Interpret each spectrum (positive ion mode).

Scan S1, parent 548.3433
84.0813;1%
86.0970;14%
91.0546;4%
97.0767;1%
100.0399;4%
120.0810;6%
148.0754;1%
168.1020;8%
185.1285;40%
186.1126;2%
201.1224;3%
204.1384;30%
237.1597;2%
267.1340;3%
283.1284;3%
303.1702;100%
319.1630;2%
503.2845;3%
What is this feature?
C28H46N5O6+; most likely C28H45N5O6 as [M+H]+. No structure assigned. Likely class: Benzene and substituted derivatives. Elutes at 283 s.
Annotated peaks: m/z 86.0970 C5H12N+; m/z 120.0810 C8H10N+; m/z 168.1020 C9H14NO2+; m/z 185.1285 C9H17N2O2+; m/z 204.1384 C13H18NO+; m/z 303.1702 C17H23N2O3+

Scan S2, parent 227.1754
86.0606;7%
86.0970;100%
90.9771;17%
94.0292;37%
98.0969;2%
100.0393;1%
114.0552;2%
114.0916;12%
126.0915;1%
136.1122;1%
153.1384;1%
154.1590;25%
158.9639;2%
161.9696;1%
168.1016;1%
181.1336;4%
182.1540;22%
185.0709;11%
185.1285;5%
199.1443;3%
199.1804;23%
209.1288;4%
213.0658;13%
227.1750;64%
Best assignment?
C12H23N2O2+; most likely C12H22N2O2 as [M+H]+. No structure assigned. Elutes at 260 s.
Annotated peaks: m/z 86.0606 C4H8NO+; m/z 86.0970 C5H12N+; m/z 94.0292 C5H4NO+; m/z 114.0916 C6H12NO+; m/z 154.1590 C10H20N+ loss of C2H3NO2; m/z 181.1336 C10H17N2O+ loss of C2H6O; m/z 182.1540 C11H20NO+ loss of CH3NO; m/z 185.1285 C9H17N2O2+ loss of C3H6; m/z 199.1804 C11H23N2O+ loss of CO; m/z 227.1750 precursor
Candidates for C12H22N2O2 [M+H]+, with the chance of each: Cyclo(L-leucyl-leucyl), CC(C)CC1NC(=O)C(CC(C)C)NC1=O (0.44); Cyclo-(Leu-Ile), CCC(C)C1N=C(O)C(CC(C)C)N=C1O (0.10); cyclo(L-isoleucyl-isoleucyl), CCC(C)C1NC(=O)C(C(C)CC)NC1=O (0.06); other (0.40)

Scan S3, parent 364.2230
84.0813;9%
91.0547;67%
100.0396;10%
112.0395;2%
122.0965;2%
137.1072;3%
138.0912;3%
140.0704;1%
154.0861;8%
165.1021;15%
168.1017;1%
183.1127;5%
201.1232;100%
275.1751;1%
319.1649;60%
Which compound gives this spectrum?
Tentative composition C19H30N3O4+. Elutes at 283 s.
Annotated peaks: m/z 84.0813 C5H10N+; m/z 91.0547 C7H7+; m/z 100.0396 C4H6NO2+; m/z 154.0861 C8H12NO2+; m/z 165.1021 C9H13N2O+; m/z 183.1127 C9H15N2O2+; m/z 201.1232 C9H17N2O3+; m/z 319.1649 C17H23N2O4+ loss of C2H7N

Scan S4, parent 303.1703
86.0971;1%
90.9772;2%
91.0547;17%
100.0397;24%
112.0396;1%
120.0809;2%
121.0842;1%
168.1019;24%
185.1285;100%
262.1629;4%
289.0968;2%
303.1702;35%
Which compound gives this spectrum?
C17H23N2O3+; most likely C17H22N2O3 as [M+H]+. No structure assigned. Likely class: Benzene and substituted derivatives. Elutes at 274 s.
Annotated peaks: m/z 91.0547 C7H7+; m/z 100.0397 C4H6NO2+; m/z 168.1019 C9H14NO2+; m/z 185.1285 C9H17N2O2+; m/z 303.1702 precursor
Candidates for C17H22N2O3 [M+H]+, with the chance of each: O=C(Cc1ccccc1)NCCCCCN1C(=O)CCC1=O (in silico) (0.23); other (0.77)

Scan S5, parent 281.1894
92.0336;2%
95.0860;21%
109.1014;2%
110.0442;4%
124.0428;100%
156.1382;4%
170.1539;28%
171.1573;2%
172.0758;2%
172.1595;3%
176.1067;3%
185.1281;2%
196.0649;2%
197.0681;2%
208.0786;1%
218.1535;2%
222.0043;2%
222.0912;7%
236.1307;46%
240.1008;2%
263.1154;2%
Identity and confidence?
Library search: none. Tentative formulas, best first: C12H29N2O3S+ (score 0.45, explains 63%). Mass differences fit C2H7N to 236.1307. Low-mass fragments fit 95.0860 C7H11+. Elutes at 276 s.

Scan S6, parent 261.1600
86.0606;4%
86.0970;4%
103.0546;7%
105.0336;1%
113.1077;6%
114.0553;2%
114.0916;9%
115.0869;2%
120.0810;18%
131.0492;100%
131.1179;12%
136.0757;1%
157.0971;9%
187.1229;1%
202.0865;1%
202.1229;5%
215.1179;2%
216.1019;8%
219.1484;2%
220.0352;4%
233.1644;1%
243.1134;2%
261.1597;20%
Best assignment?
C15H21N2O2+; most likely C15H20N2O2 as [M+H]+. No structure assigned. Likely class: Cinnamic acids and derivatives. Elutes at 262 s.
Annotated peaks: m/z 86.0606 C4H8NO+; m/z 86.0970 C5H12N+; m/z 103.0546 C8H7+; m/z 113.1077 C6H13N2+; m/z 114.0916 C6H12NO+; m/z 120.0810 C8H10N+; m/z 131.0492 C9H7O+; m/z 131.1179 C6H15N2O+; m/z 157.0971 C7H13N2O2+; m/z 202.1229 C13H16NO+ loss of C2H5NO; m/z 216.1019 C13H14NO2+ loss of C2H7N; m/z 261.1597 precursor
Candidates for C15H20N2O2 [M+H]+, with the chance of each: CC(=O)NCCCCNC(=O)C=Cc1ccccc1 (in silico) (0.15); other (0.85)

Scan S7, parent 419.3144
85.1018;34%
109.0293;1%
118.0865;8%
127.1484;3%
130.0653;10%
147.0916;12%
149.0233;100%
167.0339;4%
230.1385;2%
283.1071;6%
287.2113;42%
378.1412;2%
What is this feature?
Tentatively Diisononyl phthalate, CC(C)CCCCCCOC(=O)c1ccccc1C(=O)OCCCCCCC(C)C or a related isomer (C26H42O4, [M+H]+). Likely class: Benzene and substituted derivatives. This scan alone may not settle the call. Elutes at 262 s.
Annotated peaks: m/z 85.1018 C6H13+; m/z 149.0233 C8H5O3+; m/z 167.0339 C8H7O4+
Candidates for C26H42O4 [M+H]+, with the chance of each: Diisononyl phthalate, CC(C)CCCCCCOC(=O)c1ccccc1C(=O)OCCCCCCC(C)C (0.58); Bis(3,5,5-trimethylhexyl) phthalate, CC(CCOC(=O)c1ccccc1C(=O)OCCC(C)CC(C)(C)C)CC(C)(C)C (0.03); other (0.39)

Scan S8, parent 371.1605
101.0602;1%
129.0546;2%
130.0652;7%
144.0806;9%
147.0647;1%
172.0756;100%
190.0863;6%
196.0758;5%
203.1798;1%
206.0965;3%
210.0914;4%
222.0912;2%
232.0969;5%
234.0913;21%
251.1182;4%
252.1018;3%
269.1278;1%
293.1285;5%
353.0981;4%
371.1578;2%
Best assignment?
Tentative composition C20H23N2O5+. Elutes at 267 s.
Annotated peaks: m/z 130.0652 C9H8N+; m/z 144.0806 C10H10N+; m/z 172.0756 C11H10NO+; m/z 190.0863 C11H12NO2+; m/z 196.0758 C13H10NO+; m/z 210.0914 C14H12NO+; m/z 232.0969 C13H14NO3+; m/z 234.0913 C16H12NO+; m/z 251.1182 C16H15N2O+; m/z 293.1285 C18H17N2O2+ loss of C2H6O3; m/z 371.1578 precursor

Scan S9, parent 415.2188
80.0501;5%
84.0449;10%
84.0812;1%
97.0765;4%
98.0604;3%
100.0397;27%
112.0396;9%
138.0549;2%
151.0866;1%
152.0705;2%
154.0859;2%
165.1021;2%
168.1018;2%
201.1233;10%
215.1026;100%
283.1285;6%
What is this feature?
C18H31N4O7+; most likely C18H30N4O7 as [M+H]+. No structure assigned. Likely class: Macrolactams. Elutes at 261 s.
Annotated peaks: m/z 80.0501 C5H6N+; m/z 84.0449 C4H6NO+; m/z 97.0765 C5H9N2+; m/z 100.0397 C4H6NO2+; m/z 112.0396 C5H6NO2+; m/z 201.1233 C9H17N2O3+; m/z 215.1026 C9H15N2O4+; m/z 283.1285 C13H19N2O5+

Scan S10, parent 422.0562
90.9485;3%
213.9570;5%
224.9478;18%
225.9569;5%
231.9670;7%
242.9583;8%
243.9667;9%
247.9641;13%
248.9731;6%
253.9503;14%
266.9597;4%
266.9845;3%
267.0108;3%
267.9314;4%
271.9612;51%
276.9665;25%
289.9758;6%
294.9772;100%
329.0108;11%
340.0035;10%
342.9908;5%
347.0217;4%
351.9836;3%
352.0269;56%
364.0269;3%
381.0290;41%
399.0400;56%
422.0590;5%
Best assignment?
Likely inorganic or metal-containing ion. Elutes at 283 s.

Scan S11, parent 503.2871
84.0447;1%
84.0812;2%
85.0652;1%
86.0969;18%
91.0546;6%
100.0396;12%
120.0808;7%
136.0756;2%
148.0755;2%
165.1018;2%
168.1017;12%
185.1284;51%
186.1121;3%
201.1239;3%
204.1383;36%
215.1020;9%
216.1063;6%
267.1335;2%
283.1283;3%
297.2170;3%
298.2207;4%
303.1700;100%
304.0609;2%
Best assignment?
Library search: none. No confident formula. Low-mass fragments fit 120.0808 C8H10N+, 100.0396 C4H6NO2+, 91.0546 C7H7+, 86.0969 C5H12N+. Elutes at 285 s.

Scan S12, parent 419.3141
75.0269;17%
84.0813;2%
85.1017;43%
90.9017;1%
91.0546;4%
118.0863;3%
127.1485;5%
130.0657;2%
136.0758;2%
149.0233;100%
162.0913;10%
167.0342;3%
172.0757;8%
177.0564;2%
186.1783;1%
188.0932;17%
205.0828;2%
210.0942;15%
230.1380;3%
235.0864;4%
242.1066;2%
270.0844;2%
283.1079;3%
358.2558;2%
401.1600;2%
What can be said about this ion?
C26H43O4+; most likely C26H42O4 as [M+H]+. No structure assigned. This scan alone may not settle the call. Elutes at 286 s.
Annotated peaks: m/z 85.1017 C6H13+; m/z 127.1485 C9H19+; m/z 149.0233 C8H5O3+

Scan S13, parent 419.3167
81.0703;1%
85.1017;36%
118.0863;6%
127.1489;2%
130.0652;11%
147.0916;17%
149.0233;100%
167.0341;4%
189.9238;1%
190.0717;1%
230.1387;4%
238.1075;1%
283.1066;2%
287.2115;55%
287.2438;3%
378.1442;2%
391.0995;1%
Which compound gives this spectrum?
Tentatively Diisononyl phthalate, CC(C)CCCCCCOC(=O)c1ccccc1C(=O)OCCCCCCC(C)C or a related isomer (C26H42O4, [M+H]+). Likely class: Benzene and substituted derivatives. This scan alone may not settle the call. Elutes at 264 s.
Annotated peaks: m/z 85.1017 C6H13+; m/z 149.0233 C8H5O3+
Candidates for C26H42O4 [M+H]+, with the chance of each: Diisononyl phthalate, CC(C)CCCCCCOC(=O)c1ccccc1C(=O)OCCCCCCC(C)C (0.57); Bis(3,5,5-trimethylhexyl) phthalate, CC(CCOC(=O)c1ccccc1C(=O)OCCC(C)CC(C)(C)C)CC(C)(C)C (0.03); other (0.40)

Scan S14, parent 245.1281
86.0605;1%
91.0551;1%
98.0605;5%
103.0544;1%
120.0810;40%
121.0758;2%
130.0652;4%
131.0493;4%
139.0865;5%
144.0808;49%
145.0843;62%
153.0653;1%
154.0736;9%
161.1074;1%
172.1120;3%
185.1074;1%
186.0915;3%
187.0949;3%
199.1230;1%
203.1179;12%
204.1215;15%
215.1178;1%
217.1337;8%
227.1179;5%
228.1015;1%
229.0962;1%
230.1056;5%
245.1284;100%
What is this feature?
Composition C14H17N2O2+; not identified further. Likely class: Carboxylic acids and derivatives. Elutes at 261 s.
Annotated peaks: m/z 98.0605 C5H8NO+; m/z 120.0810 C8H10N+; m/z 130.0652 C9H8N+; m/z 131.0493 C9H7O+; m/z 139.0865 C7H11N2O+; m/z 144.0808 C10H10N+; m/z 154.0736 C7H10N2O2+•; m/z 172.1120 C12H14N+ loss of C2H3NO2; m/z 186.0915 C12H12NO+ loss of C2H5NO; m/z 203.1179 C12H15N2O+ loss of C2H2O; m/z 217.1337 C13H17N2O+ loss of CO; m/z 227.1179 C14H15N2O+ loss of H2O; m/z 245.1284 precursor

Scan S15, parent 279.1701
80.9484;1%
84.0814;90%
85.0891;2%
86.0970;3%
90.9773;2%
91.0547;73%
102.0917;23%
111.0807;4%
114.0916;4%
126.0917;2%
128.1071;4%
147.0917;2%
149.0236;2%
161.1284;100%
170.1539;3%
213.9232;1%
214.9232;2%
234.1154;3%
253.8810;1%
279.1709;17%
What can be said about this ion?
[M+H]+ of C15H22N2O3, probably N-(5-acetamidopentyl)-N-hydroxy-2-phenylacetamide, CC(=O)NCCCCCN(O)C(=O)Cc1ccccc1. Likely class: Benzene and substituted derivatives. Elutes at 259 s.
Annotated peaks: m/z 84.0814 C5H10N+; m/z 91.0547 C7H7+ benzyl/tropylium; m/z 102.0917 C5H12NO+ (piece *CCCNC(C)=O); m/z 114.0916 C6H12NO+ (piece *CCCCNC(C)=O); m/z 161.1284 C7H17N2O2+ (piece *N(O)CCCCCNC(C)=O); m/z 279.1709 precursor
Candidates for C15H22N2O3 [M+H]+, with the chance of each: N-(5-acetamidopentyl)-N-hydroxy-2-phenylacetamide, CC(=O)NCCCCCN(O)C(=O)Cc1ccccc1 (0.74); other (0.26)

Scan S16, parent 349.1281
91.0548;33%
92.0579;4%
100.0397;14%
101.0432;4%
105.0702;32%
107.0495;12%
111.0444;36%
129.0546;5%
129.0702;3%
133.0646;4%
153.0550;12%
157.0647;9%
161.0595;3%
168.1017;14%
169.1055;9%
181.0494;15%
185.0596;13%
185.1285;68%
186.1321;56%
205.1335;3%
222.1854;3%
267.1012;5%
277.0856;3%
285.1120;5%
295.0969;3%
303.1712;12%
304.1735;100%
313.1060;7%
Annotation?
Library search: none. No confident formula. Low-mass fragments fit 153.0550 C8H9O3+, 111.0444 C6H7O2+, 107.0495 C7H7O+, 105.0702 C8H9+, 100.0397 C4H6NO2+, 91.0548 C7H7+. Elutes at 274 s.

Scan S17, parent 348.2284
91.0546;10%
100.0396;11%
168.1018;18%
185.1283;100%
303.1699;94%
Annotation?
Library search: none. Tentative formulas, best first: C19H30N3O3+ (score 0.82, explains 100%). If right, neutral C19H29N3O3, [M+H]+. If C19H30N3O3+: fragment formulas: 303.1699 C17H23N2O3+, 185.1283 C9H17N2O2+, 168.1018 C9H14NO2+, 100.0396 C4H6NO2+, 91.0546 C7H7+. Mass differences fit C2H7N to 303.1699. Elutes at 277 s.

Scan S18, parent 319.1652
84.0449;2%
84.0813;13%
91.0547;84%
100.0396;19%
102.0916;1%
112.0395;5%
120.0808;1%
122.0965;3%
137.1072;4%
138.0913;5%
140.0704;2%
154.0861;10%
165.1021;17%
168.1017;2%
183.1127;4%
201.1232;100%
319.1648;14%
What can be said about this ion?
[M+H]+ of C17H22N2O4; best candidate, uncertain: Terragine B, O=C(Cc1ccccc1)N(O)CCCCCN1C(=O)CCC1=O. Elutes at 285 s.
Annotated peaks: m/z 84.0813 C5H10N+; m/z 91.0547 C7H7+; m/z 100.0396 C4H6NO2+; m/z 112.0395 C5H6NO2+; m/z 137.1072 C8H13N2+; m/z 138.0913 C8H12NO+; m/z 154.0861 C8H12NO2+; m/z 165.1021 C9H13N2O+; m/z 201.1232 C9H17N2O3+; m/z 319.1648 precursor
Candidates for C17H22N2O4 [M+H]+, with the chance of each: Terragine B, O=C(Cc1ccccc1)N(O)CCCCCN1C(=O)CCC1=O (0.64); other (0.36)

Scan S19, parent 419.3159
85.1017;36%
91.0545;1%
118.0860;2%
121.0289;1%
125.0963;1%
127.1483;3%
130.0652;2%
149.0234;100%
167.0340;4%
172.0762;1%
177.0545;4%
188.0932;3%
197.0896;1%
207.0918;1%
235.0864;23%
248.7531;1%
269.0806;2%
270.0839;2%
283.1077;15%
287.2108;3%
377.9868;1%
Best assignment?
C26H43O4+; most likely C26H42O4 as [M+H]+. No structure assigned. Likely class: Benzene and substituted derivatives. Elutes at 280 s.
Annotated peaks: m/z 85.1017 C6H13+; m/z 149.0234 C8H5O3+; m/z 177.0545 C10H9O3+
Candidates for C26H42O4 [M+H]+, with the chance of each: Diisononyl phthalate, CC(C)CCCCCCOC(=O)c1ccccc1C(=O)OCCCCCCC(C)C (0.30); Bis(3,5,5-trimethylhexyl) phthalate, CC(CCOC(=O)c1ccccc1C(=O)OCCC(C)CC(C)(C)C)CC(C)(C)C (0.06); Dinonyl phthalate, CCCCCCCCCOC(=O)c1ccccc1C(=O)OCCCCCCCCC (0.05); other (0.59)

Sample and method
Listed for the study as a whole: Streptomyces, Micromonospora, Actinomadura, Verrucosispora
Acquired on: Q Exactive
Preparation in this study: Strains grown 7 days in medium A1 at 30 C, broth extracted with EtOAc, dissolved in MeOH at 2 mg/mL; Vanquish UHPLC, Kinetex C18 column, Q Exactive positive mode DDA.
Material: bacterial culture crude extract
Strain: PTE-028
Medium: medium A1
Extract: ethyl acetate
Method: Q Exactive, C18, positive mode
Time: 7 days
Title: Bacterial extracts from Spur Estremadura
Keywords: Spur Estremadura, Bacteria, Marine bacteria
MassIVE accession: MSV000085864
